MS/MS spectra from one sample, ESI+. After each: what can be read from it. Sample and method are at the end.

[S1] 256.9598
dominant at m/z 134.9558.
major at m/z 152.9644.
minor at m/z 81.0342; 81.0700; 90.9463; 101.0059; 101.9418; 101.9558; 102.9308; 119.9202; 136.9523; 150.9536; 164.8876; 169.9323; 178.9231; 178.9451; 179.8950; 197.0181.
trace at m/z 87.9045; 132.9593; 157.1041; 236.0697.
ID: Reads as inorganic or metal-containing ion. RT 6.1 min.

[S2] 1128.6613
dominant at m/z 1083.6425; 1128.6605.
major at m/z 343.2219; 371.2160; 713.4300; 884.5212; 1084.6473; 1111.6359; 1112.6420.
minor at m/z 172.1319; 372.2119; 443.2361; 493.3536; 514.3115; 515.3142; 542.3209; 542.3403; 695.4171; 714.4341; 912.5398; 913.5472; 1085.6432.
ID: Tentatively valinomycin, CC1OC(=O)C(C(C)C)N=C(O)C(C(C)C)OC(=O)C(C(C)C)N=C(O)C(C)OC(=O)C(C(C)C)N=C(O)C(C(C)C)OC(=O)C(C(C)C)N=C(O)C(C)OC(=O)C(C(C)C)N=C(O)C(C(C)C)OC(=O)C(C(C)C)N=C1O (C54H90N6O18, [M+NH4]+). RT 9.8 min.
Candidates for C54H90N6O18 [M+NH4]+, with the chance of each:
- valinomycin, CC1OC(=O)C(C(C)C)N=C(O)C(C(C)C)OC(=O)C(C(C)C)N=C(O)C(C)OC(=O)C(C(C)C)N=C(O)C(C(C)C)OC(=O)C(C(C)C)N=C(O)C(C)OC(=O)C(C(C)C)N=C(O)C(C(C)C)OC(=O)C(C(C)C)N=C1O: 56%
- CC1OC(=O)C(C(C)C)NC(=O)C(C(C)C)NC(=O)C(C(C)C)OC(=O)C(C)OC(=O)C(C(C)C)NC(=O)C(C(C)C)OC(=O)C(C(C)C)NC(=O)C(C)OC(=O)C(C(C)C)NC(=O)C(C(C)C)OC(=O)C(C(C)C)NC1=O: 38%
- not listed: 6%
Assigned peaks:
- 343.2219 C17H31N2O5+
- 371.2160 C18H31N2O6+
- 372.2119 C17H30N3O6+
- 443.2361 C33H31O+
- 493.3536 C30H45N4O2+
- 1083.6425 C53H91N6O17+ (CH3NO lost)
- 1111.6359 C54H91N6O18+ (NH3 lost)
- 1112.6420 C54H92N6O18+•
- 1128.6605 C54H94N7O18+ (precursor)

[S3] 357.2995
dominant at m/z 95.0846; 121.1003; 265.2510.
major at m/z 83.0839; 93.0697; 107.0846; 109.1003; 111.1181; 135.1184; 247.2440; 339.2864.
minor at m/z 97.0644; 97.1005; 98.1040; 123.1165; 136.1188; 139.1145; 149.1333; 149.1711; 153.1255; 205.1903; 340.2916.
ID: Composition C21H41O4+; not identified further. This scan alone may not settle the call. RT 8.2 min.

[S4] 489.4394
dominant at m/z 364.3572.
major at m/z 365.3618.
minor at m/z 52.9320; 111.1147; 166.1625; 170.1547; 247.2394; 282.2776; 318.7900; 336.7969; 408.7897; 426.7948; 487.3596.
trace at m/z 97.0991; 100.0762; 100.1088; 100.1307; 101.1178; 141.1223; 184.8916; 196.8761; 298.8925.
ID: Tentative composition C31H57N2O2+. This scan alone may not settle the call. RT 10.2 min.

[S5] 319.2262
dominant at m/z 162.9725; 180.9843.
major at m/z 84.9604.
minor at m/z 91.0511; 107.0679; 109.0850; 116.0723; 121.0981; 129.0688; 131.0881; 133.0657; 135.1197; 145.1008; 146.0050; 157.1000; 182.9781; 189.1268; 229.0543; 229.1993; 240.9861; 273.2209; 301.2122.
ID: C20H31O3+; most likely C20H30O3 as [M+H]+. No structure assigned. Some main peaks are unassigned, so the spectrum may be mixed. RT 4.9 min.

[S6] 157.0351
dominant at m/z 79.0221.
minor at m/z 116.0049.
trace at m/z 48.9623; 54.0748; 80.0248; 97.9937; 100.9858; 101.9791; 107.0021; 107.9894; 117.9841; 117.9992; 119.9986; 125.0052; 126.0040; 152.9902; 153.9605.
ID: Tentative composition C4H13O2S2+. This spectrum alone may not be enough to confirm it. RT 5.2 min.

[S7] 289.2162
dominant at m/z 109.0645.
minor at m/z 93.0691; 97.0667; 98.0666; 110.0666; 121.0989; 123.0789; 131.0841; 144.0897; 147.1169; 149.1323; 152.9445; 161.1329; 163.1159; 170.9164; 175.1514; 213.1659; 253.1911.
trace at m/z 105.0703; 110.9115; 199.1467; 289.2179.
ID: Composition C19H29O2+; not identified further. RT 5.2 min.

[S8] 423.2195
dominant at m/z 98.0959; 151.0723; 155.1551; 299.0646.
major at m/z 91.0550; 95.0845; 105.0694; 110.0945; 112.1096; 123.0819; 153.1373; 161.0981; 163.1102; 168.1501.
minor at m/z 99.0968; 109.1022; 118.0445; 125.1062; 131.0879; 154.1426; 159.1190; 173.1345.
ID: Fragments with one fitting formula: 105.0694 C8H9+, 98.0959 C6H12N+. RT 5.9 min.

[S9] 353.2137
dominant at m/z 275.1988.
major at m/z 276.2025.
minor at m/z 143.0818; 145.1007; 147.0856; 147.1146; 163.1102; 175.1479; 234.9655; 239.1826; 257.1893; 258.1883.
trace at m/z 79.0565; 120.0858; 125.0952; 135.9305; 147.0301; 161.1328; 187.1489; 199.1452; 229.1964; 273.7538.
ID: Fragments with one fitting formula: 145.1007 C11H13+. RT 5.0 min.

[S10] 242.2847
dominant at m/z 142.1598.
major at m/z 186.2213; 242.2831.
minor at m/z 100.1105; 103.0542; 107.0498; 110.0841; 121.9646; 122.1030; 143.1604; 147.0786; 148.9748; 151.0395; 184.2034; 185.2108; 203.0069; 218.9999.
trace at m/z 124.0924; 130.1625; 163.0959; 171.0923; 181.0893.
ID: Tentative composition C16H36N+. RT 14.0 min.

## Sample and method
Mass spectrometer: maXis
Study design: A mixture of 137 standards at equimolar concentration was serially diluted 1:10 from 10 uM to 100 pM to build a calibration curve. Each sample was injected three times in positive mode, with blanks and solvent washes between runs.
Sample: dose: 1uM; method: maXis, positive mode; run type: standard; material: 137 standards mixture
Study: 137 Standards maXis No Background Positive
MassIVE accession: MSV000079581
